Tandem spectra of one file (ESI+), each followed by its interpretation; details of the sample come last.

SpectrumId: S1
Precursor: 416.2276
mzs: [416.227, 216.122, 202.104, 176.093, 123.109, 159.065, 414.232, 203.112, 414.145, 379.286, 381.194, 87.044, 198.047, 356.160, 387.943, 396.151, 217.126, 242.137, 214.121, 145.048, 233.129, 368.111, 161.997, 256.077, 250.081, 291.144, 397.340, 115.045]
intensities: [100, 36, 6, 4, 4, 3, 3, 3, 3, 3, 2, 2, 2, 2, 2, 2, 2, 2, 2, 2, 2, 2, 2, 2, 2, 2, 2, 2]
annotation: ["C20H34NO8+ precursor", "C10H18NO4+", null, null, null, "C7H11O4+", null, null, null, null, null, "C4H7O2+", null, null, null, null, null, null, null, null, null, null, null, null, null, "C13H23O7+ (loss of C7H11NO)", null, null]
Interpretation: Ion C20H34NO8+, likely [M+H]+ of C20H33NO8; structure open. This scan alone may not settle the call. Confidence 0.76. Observed at 144 s.
Possible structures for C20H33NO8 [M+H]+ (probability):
  COC(=O)CCC(=O)OCCN1C(C)(C)CC(OC(=O)CCC(=O)O)CC1(C)C (in silico) 10%
  something else 90%

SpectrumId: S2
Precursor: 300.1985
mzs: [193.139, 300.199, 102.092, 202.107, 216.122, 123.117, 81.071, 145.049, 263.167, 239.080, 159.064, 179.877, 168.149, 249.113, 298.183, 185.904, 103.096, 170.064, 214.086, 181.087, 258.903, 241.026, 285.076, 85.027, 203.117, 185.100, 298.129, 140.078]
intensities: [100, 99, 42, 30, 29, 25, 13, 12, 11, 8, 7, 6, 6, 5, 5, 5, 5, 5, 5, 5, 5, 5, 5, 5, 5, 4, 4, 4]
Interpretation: Small ions: 123.117 C9H15+, 102.092 C5H12NO+. Observed at 144 s.

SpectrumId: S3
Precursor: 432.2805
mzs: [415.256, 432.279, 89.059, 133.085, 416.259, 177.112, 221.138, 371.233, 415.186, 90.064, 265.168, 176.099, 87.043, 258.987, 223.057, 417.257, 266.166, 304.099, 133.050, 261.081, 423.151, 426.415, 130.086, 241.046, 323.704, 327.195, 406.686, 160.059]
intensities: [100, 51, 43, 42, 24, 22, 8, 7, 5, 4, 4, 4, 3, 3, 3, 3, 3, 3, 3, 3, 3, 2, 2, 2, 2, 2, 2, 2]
annotation: ["C18H39O10+ (loss of NH3)", "C18H42NO10+ precursor", "C4H9O2+", "C6H13O3+", null, "C8H17O4+", "C10H21O5+", null, null, null, null, null, null, null, null, null, null, null, null, null, null, null, null, null, null, null, null, null]
Interpretation: Likely Nonaethylene glycol, OCCOCCOCCOCCOCCOCCOCCOCCOCCO (C18H38O10, [M+NH4]+). Likely class: Organooxygen compounds. Confidence 0.85. Observed at 145 s.
Possible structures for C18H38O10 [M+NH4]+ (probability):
  Nonaethylene glycol, OCCOCCOCCOCCOCCOCCOCCOCCOCCO 85%
  something else 15%

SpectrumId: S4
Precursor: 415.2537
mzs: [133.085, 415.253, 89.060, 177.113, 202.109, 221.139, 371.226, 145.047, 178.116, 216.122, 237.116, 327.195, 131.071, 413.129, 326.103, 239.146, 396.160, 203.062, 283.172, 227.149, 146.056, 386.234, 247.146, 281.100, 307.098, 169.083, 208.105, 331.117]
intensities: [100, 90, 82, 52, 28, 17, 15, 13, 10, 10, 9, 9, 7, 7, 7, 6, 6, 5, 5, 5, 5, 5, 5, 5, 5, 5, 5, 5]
annotation: ["C6H13O3+", "C18H39O10+ precursor", "C4H9O2+", null, null, "C10H21O5+ (loss of C8H18O5)", null, null, null, null, null, null, "C6H11O3+", null, null, null, null, null, null, null, null, null, null, null, null, null, null, null]
Interpretation: Likely Nonaethylene glycol, OCCOCCOCCOCCOCCOCCOCCOCCOCCO (C18H38O10, [M+H]+). This scan alone may not settle the call. Confidence 0.76. Observed at 146 s.
Possible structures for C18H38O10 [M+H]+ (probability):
  Nonaethylene glycol, OCCOCCOCCOCCOCCOCCOCCOCCOCCO 76%
  OCCOCCOCCOCC(COCCO)COCCOCCOCCO 5%
  OCCOCCOCCOCCOCCOCC(O)CCC(CO)(CO)CO 4%
  something else 15%

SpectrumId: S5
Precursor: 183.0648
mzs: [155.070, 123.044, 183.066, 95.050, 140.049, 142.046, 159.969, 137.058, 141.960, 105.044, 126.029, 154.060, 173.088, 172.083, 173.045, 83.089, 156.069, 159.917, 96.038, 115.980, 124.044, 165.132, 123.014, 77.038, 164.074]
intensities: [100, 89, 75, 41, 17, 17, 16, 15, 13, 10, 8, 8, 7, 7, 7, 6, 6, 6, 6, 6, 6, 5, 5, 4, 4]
annotation: ["C8H11O3+ (loss of CO)", "C7H7O2+ (loss of C2H4O2)", "C9H11O4+ precursor", "C6H7O+ (loss of C3H4O3)", null, null, null, null, null, null, null, null, null, null, null, null, null, null, null, null, null, null, null, "C6H5+ phenyl", null]
Interpretation: Likely Syringaldehyde, COc1cc(C=O)cc(OC)c1O (C9H10O4, [M+H]+). Likely class: Phenols. Confidence 0.80. Observed at 146 s.
Possible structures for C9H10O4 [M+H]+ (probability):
  Syringaldehyde, COc1cc(C=O)cc(OC)c1O 80%
  something else 20%

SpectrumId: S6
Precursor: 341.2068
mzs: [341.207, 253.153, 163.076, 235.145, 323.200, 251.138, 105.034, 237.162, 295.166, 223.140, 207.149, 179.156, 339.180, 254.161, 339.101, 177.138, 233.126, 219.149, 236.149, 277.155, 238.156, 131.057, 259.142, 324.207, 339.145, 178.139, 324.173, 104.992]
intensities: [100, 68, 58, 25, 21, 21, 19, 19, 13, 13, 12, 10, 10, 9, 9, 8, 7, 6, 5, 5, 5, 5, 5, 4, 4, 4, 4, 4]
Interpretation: Tentative composition C17H29N2O5+. Observed at 147 s.

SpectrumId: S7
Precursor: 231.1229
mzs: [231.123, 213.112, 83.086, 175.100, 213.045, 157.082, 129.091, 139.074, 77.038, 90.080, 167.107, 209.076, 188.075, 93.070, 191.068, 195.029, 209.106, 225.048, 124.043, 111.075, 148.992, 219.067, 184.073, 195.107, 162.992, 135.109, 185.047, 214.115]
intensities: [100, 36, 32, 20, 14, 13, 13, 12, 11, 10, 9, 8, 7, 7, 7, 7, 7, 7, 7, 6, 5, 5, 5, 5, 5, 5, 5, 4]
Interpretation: Composition C11H19O5+; not identified further. Observed at 148 s.

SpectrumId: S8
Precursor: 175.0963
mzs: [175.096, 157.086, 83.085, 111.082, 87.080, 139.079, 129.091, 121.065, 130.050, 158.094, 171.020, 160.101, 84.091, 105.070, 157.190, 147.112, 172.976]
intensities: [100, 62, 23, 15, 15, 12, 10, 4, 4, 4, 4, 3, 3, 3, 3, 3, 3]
annotation: ["C8H15O4+ precursor", "C8H13O3+ (loss of H2O)", "C6H11+ (loss of C2H4O4)", "C7H11O+ (loss of CH2O2 + H2O)", "C5H11O+ (loss of C3H4O3)", null, "C7H13O2+ (loss of CH2O2)", "C8H9O+ (loss of 3 H2O)", null, null, null, null, null, null, null, null, null]
Interpretation: Likely Suberic acid, O=C(O)CCCCCCC(=O)O (C8H14O4, [M+H]+). Likely class: Fatty Acyls. Confidence 0.76. Observed at 148 s.
Possible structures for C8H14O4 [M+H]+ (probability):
  Suberic acid, O=C(O)CCCCCCC(=O)O 76%
  something else 24%

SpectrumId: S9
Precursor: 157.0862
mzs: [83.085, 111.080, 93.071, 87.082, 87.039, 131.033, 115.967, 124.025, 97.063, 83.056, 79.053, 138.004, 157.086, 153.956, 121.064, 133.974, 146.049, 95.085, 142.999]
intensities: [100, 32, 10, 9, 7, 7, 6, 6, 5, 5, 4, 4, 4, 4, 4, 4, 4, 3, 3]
annotation: ["C6H11+ (loss of C2H2O3)", "C7H11O+ (loss of CH2O2)", null, null, null, null, null, null, null, null, "C6H7+ (loss of C2H6O3)", null, "C8H13O3+ precursor", null, null, null, null, null, null]
Interpretation: Composition C8H13O3+; not identified further. This scan alone may not settle the call. Confidence 0.96. Observed at 149 s.
Possible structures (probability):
  3,3,5-trimethyloxane-2,6-dione, CC1CC(C)(C)C(=O)OC1=O as [M+H]+ 17%
  3-methyl-4-propan-2-yloxolane-2,5-dione, CC(C)C1C(=O)OC(=O)C1C as [M+H]+ 4%
  Suberic acid, O=C(O)CCCCCCC(=O)O as [M+H-H2O]+ 4%
  something else 75%

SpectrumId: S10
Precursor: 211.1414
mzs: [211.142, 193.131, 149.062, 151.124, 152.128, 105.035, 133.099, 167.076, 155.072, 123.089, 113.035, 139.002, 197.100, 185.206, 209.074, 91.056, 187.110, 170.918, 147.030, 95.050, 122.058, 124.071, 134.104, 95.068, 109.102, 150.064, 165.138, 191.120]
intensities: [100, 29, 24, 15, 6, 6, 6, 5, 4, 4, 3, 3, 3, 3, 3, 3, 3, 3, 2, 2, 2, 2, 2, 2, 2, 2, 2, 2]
annotation: ["C9H20N2NaO2+ precursor", "C9H18N2NaO+ (loss of H2O)", null, "C9H15N2+ (loss of H5NaO2)", null, null, null, null, null, "C5H12N2Na+ (loss of C4H8O2)", null, null, null, null, null, null, null, null, null, null, "C5H9NNaO+ (loss of C4H11NO)", null, null, null, null, null, null, null]
Interpretation: Tentative composition C9H20N2NaO2+. Confidence 0.59. Observed at 149 s.

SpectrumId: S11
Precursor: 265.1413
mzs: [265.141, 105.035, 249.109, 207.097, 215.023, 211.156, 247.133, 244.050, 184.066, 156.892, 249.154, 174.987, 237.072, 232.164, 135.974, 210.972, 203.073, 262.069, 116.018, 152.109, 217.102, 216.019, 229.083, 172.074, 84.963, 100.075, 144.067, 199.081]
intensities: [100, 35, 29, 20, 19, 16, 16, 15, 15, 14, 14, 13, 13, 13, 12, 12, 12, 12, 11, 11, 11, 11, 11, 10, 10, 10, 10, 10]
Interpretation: Tentative composition C13H22NaO4+. This scan alone may not settle the call. Some main peaks are unassigned, so the spectrum may be mixed. Observed at 151 s.

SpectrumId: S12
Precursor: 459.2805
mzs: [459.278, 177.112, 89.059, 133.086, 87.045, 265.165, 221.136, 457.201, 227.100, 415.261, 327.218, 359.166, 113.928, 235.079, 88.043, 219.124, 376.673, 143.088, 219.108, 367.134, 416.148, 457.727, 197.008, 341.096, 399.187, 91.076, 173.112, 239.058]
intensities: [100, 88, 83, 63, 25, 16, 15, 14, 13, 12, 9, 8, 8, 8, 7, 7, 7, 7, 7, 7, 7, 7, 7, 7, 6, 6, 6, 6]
annotation: ["C20H43O11+ precursor", "C8H17O4+", null, "C6H13O3+", "C4H7O2+", "C12H25O6+ (loss of C8H18O5)", null, null, null, null, "C18H31O5+ (loss of C2H12O6)", null, null, null, null, "C10H19O5+", null, null, null, null, null, null, null, null, null, "C4H11O2+", null, null]
Interpretation: Likely decaethylene glycol, OCCOCCOCCOCCOCCOCCOCCOCCOCCOCCO (C20H42O11, [M+H]+). Likely class: Organooxygen compounds. Confidence 0.82. Observed at 153 s.
Possible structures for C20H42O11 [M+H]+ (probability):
  decaethylene glycol, OCCOCCOCCOCCOCCOCCOCCOCCOCCOCCO 82%
  something else 18%

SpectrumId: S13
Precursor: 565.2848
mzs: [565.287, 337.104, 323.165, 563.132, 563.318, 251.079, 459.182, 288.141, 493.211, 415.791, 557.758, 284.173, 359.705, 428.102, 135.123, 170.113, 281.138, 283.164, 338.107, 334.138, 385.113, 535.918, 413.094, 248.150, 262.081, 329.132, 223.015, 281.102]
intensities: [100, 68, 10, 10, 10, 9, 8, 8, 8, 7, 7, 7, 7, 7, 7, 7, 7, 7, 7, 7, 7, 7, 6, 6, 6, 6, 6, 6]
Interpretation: Tentative composition C24H46NaO13+. This ion alone may not settle the call. Observed at 157 s.

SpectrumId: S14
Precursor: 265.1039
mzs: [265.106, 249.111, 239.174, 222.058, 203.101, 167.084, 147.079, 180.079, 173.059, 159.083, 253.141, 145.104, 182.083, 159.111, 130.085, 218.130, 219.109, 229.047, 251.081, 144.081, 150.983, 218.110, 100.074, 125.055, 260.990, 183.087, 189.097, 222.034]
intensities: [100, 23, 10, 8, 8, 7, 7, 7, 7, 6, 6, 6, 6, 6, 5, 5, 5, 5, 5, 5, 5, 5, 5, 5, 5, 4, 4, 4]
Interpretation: Tentative composition C12H18NaO5+. This scan alone may not settle the call. Observed at 158 s.

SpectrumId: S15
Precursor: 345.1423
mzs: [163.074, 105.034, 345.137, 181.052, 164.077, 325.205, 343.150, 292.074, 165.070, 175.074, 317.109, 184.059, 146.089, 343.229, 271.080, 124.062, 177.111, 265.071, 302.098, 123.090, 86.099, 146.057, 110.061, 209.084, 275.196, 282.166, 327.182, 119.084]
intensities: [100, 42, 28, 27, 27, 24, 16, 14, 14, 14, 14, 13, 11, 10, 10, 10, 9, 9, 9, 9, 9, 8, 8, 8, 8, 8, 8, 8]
annotation: ["C8H12NaO2+ (loss of C8H10N2O3)", "C7H5O+", null, "C12H7NO+•", null, null, null, null, "C13H9+ (loss of C3H13N2NaO5)", "C9H12NaO2+ (loss of C7H10N2O3)", null, "C6H11NNaO4+ (loss of C10H11NO)", null, null, null, null, null, null, null, null, null, null, "C6H8NO+", null, null, null, null, null]
Interpretation: Tentative composition C16H22N2NaO5+. This ion alone may not settle the call. Confidence 0.71. Observed at 158 s.

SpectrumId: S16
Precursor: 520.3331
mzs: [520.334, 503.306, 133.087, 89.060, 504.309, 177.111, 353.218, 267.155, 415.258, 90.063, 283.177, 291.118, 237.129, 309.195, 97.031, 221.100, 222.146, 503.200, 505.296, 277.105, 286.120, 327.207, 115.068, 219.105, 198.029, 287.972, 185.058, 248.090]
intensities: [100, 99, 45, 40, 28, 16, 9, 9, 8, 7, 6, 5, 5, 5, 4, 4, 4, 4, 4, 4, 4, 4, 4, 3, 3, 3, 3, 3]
annotation: ["C22H50NO12+ precursor", "C22H47O12+ (loss of NH3)", "C6H13O3+", "C4H9O2+", null, null, null, null, null, null, "C12H27O7+", null, "C17H17O+", null, null, null, null, null, null, null, null, null, null, null, null, null, null, null]
Interpretation: Likely undecaethylene glycol, OCCOCCOCCOCCOCCOCCOCCOCCOCCOCCOCCO (C22H46O12, [M+NH4]+). Likely class: Organooxygen compounds. Confidence 0.82. Observed at 158 s.
Possible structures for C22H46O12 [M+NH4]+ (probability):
  undecaethylene glycol, OCCOCCOCCOCCOCCOCCOCCOCCOCCOCCOCCO 82%
  something else 18%

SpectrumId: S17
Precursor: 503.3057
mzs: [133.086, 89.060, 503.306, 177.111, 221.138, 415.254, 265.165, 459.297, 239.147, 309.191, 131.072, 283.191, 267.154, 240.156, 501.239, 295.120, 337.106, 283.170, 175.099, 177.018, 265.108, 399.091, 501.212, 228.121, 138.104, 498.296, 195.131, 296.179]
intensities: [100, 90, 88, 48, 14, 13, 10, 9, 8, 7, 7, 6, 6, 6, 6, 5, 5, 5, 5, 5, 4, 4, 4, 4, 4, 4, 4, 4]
annotation: ["C6H13O3+", "C4H9O2+", "C22H47O12+ precursor", null, "C10H21O5+", "C18H39O10+ (loss of C4H8O2)", "C12H25O6+", null, null, "C14H29O7+ (loss of C8H18O5)", null, null, null, null, null, null, null, null, null, "C9H5O4+", "C14H17O5+", null, null, null, null, null, null, null]
Interpretation: Likely undecaethylene glycol, OCCOCCOCCOCCOCCOCCOCCOCCOCCOCCOCCO (C22H46O12, [M+H]+). Likely class: Organooxygen compounds. This scan alone may not settle the call. Confidence 0.78. Observed at 158 s.
Possible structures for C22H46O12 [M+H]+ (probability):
  undecaethylene glycol, OCCOCCOCCOCCOCCOCCOCCOCCOCCOCCOCCO 78%
  something else 22%

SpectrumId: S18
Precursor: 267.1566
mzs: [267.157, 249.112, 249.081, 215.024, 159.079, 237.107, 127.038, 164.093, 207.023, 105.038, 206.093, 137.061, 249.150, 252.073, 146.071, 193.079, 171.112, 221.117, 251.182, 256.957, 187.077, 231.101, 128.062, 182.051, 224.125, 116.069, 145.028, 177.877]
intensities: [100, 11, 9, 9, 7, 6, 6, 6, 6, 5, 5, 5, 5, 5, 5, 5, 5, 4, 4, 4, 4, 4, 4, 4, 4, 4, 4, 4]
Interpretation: Tentative composition C13H24NaO4+. This scan alone may not settle the call. Observed at 159 s.

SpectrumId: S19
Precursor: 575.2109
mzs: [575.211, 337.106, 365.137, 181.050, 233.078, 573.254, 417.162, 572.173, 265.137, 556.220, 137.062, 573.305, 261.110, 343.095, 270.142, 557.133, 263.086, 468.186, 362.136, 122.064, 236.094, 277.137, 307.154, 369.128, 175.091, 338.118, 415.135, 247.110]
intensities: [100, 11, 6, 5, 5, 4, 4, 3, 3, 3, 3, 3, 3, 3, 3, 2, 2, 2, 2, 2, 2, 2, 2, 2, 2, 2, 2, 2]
annotation: ["C27H36NaO12+ precursor", "C18H18NaO5+", "C20H22NaO5+", "C9H9O4+", "C11H14NaO4+", null, null, null, null, null, null, null, "C13H18NaO4+", null, "C21H18+•", null, "C21H11+", null, "C19H22O7+•", null, null, null, "C17H23O5+", null, null, null, "C20H24NaO8+ (loss of C7H12O4)", "C16H16NaO+"]
Interpretation: Tentative composition C27H36NaO12+. This scan alone may not settle the call. Confidence 0.89. Observed at 163 s.

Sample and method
Source: Homo sapiens
Acquired on: maXis
Sample: material: feces
Data set: Danone fermentation study
